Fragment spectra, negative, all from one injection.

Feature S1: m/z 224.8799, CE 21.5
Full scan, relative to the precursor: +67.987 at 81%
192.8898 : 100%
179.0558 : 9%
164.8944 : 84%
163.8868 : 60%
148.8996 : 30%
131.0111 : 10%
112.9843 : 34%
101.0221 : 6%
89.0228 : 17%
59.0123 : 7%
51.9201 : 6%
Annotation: Reads as inorganic or metal-containing ion. Elutes at 28.4 min.

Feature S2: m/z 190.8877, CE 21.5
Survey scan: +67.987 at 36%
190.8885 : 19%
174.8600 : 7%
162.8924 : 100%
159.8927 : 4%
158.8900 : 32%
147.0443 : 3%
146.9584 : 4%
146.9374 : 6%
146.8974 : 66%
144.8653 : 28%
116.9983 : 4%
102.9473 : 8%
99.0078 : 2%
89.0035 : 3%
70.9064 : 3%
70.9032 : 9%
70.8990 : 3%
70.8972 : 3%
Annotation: Reads as inorganic or metal-containing ion. Elutes at 28.4 min.

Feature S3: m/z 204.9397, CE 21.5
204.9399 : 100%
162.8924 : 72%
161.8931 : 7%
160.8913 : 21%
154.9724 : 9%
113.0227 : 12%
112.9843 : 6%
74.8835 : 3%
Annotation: Reads as inorganic or metal-containing ion. Elutes at 28.4 min.

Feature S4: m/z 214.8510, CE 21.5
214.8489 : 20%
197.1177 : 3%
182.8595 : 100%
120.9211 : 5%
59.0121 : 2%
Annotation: Reads as inorganic or metal-containing ion. The spectrum may be mixed. Elutes at 28.4 min.

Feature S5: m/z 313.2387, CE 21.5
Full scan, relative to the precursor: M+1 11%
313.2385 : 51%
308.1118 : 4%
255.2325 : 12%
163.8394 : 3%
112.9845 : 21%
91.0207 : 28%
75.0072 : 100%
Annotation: Likely formula C18H34O4 ([M-H]-, ion C18H33O4-). Much of the strong signal is not assigned to this ion. Elutes at 28.4 min.

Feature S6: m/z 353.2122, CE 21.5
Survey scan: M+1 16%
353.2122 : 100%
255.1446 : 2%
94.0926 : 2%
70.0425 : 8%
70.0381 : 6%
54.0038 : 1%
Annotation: Tentative composition C23H29O3-. This scan alone may not settle the call. Elutes at 28.5 min.

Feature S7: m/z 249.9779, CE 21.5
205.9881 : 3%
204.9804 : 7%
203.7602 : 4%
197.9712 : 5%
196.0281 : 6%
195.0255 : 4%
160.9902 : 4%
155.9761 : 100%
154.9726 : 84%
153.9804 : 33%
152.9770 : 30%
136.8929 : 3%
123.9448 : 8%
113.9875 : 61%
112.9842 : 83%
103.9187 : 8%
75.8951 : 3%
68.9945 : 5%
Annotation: Reads as inorganic or metal-containing ion. The spectrum may be mixed. Elutes at 28.5 min.

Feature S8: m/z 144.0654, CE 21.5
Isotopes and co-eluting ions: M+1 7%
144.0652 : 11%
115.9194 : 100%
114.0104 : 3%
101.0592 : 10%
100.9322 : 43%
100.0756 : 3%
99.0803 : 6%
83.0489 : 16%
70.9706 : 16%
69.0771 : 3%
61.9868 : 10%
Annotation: Reads as inorganic or metal-containing ion. Elutes at 28.5 min.

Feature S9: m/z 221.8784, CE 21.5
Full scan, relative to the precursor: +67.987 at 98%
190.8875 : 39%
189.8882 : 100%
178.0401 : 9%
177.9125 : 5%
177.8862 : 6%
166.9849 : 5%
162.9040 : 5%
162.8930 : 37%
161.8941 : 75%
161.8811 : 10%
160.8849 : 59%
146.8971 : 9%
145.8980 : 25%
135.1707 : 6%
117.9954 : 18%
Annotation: Reads as inorganic or metal-containing ion. Elutes at 28.5 min.

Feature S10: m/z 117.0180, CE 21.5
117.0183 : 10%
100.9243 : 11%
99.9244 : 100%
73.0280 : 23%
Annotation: Reads as inorganic or metal-containing ion. The spectrum may be mixed. Elutes at 28.5 min.

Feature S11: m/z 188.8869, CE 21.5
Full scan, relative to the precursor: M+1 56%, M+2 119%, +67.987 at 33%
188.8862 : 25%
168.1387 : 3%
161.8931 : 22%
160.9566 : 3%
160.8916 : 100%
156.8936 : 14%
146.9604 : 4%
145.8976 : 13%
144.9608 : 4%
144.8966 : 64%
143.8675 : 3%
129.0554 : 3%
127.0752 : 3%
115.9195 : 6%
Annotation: Reads as inorganic or metal-containing ion. Elutes at 28.5 min.

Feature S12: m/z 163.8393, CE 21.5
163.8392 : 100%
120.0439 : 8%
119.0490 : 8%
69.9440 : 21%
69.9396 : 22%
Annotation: Reads as inorganic or metal-containing ion. Elutes at 28.5 min.

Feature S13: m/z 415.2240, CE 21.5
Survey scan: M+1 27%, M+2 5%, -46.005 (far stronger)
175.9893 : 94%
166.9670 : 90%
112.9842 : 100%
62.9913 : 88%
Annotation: Tentative composition C23H31N2O5-. Another ion of the same compound would help confirm this. Much of the strong signal is not assigned to this ion. Elutes at 28.5 min.

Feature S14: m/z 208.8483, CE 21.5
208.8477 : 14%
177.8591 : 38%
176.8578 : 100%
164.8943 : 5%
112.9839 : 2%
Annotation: Reads as inorganic or metal-containing ion. Elutes at 28.5 min.

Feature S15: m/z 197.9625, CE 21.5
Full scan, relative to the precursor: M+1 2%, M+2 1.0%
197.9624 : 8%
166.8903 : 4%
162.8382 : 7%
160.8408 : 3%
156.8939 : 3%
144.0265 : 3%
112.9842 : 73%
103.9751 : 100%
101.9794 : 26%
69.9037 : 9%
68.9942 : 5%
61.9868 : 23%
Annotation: Reads as inorganic or metal-containing ion. Elutes at 28.6 min.

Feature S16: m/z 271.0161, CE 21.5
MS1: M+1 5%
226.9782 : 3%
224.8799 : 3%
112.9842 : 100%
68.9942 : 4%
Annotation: Reads as inorganic or metal-containing ion. Elutes at 28.6 min.

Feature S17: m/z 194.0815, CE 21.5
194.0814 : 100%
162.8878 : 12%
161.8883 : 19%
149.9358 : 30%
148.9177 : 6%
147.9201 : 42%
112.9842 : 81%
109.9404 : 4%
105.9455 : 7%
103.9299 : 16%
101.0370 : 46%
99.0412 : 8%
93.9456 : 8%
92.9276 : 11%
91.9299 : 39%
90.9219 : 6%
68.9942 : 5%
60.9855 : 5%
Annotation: Reads as inorganic or metal-containing ion. The spectrum may be mixed. Elutes at 28.6 min.

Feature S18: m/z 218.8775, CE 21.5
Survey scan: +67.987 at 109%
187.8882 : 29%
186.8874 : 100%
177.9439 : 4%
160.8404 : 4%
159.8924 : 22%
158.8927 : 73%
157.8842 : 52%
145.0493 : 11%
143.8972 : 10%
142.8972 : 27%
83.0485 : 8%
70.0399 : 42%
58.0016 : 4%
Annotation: Reads as inorganic or metal-containing ion. Elutes at 28.6 min.

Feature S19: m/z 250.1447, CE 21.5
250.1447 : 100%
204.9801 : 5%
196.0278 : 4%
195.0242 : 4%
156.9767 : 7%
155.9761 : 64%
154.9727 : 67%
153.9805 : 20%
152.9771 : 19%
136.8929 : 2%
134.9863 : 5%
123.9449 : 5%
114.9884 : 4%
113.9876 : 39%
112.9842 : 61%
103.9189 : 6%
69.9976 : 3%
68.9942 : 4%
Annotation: Reads as inorganic or metal-containing ion. The spectrum may be mixed. Elutes at 28.6 min.

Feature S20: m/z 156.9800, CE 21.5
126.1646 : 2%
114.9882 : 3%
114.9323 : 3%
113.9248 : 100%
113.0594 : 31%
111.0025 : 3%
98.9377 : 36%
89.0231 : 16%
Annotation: Reads as inorganic or metal-containing ion. The spectrum may be mixed. Elutes at 28.6 min.

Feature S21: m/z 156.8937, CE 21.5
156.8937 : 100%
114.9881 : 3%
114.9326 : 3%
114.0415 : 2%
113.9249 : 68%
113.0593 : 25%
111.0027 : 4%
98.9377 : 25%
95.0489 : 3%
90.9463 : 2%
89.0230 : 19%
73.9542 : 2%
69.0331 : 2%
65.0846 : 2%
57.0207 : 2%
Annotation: Reads as inorganic or metal-containing ion. The spectrum may be mixed. Elutes at 28.6 min.

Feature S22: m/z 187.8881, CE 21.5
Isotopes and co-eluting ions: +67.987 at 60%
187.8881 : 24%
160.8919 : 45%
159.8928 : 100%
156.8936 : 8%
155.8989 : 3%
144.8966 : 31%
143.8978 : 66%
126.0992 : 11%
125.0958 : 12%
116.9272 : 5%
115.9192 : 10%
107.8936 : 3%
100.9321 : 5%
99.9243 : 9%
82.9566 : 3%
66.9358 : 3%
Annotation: Reads as inorganic or metal-containing ion. Elutes at 28.6 min.

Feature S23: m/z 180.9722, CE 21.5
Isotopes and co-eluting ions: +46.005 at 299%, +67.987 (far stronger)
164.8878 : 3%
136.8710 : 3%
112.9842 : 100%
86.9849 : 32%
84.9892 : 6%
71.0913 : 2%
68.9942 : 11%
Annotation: Reads as inorganic or metal-containing ion. Elutes at 28.6 min.

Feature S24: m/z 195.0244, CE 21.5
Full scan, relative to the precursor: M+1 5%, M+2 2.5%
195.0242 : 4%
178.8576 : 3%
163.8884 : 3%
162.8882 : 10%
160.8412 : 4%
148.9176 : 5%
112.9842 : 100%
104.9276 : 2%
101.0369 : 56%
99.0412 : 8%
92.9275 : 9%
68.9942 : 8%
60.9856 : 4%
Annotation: Reads as inorganic or metal-containing ion. Elutes at 28.6 min.

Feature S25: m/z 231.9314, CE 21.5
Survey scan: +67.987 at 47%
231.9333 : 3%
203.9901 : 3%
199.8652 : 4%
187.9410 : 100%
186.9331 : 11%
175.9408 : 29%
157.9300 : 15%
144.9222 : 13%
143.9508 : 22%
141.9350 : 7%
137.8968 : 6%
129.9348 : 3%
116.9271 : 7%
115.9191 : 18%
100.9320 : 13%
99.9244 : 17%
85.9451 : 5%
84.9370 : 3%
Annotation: Reads as inorganic or metal-containing ion. Elutes at 28.6 min.

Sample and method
Sample origin: Solanum lycopersicum
Mass spectrometer: Thermo Q Exactive Plus Orbitrap
Treatment: control (no waterlogging)
Extract: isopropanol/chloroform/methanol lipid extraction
Strain: Moneymaker
Material: roots
Method: C30 reversed phase, negative mode
Run details: chromatography: Reversed phase; Thermo Accucore C30 (150 x 2.1mm,2.6um)
Project: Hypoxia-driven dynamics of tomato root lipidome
